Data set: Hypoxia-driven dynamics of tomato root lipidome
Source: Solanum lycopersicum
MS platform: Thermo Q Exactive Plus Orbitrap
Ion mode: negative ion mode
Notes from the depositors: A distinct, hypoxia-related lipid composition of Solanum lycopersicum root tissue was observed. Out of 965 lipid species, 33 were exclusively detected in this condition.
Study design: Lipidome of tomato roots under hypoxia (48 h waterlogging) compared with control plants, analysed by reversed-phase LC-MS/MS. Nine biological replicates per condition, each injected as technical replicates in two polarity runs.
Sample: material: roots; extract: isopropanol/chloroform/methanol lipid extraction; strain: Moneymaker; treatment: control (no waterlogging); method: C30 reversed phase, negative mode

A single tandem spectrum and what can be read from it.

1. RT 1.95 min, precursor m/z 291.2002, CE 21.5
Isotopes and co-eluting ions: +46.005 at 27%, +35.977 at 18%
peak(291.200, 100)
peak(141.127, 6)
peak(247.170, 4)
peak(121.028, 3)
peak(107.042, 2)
Ion formula probably C15H31O3S-. A better scan would help confirm this.
